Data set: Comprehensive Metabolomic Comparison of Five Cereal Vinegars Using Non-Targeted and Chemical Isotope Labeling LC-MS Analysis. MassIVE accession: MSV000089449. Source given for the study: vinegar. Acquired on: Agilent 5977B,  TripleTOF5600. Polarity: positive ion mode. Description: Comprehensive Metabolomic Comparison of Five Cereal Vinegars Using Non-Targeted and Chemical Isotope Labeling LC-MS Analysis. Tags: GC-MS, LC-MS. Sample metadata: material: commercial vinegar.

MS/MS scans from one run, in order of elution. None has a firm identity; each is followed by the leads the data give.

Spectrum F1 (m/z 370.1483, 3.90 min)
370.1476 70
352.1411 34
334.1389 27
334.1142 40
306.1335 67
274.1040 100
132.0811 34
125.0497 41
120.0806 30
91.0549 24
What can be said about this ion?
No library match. Formula: undetermined. Mass differences fit CH2O2 + H2O to 306.1335. Low-mass fragments fit 132.0811 C9H10N+, 120.0806 C8H10N+, 91.0549 C7H7+. Possible markers: 120.0806 (phenylalanine immonium), 91.0549 (benzyl or tropylium).

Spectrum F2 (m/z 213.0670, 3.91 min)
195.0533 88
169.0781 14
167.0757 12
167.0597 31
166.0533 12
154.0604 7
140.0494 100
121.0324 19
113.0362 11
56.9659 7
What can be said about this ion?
Tentative composition C12H9N2O2+. The call may need more than this one scan.

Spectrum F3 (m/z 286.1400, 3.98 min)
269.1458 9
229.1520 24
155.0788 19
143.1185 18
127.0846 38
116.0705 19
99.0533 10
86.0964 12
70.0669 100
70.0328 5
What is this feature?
Tentative composition C12H20N3O5+. The call may need more than this one scan. Much of the strong signal is not assigned to this ion.
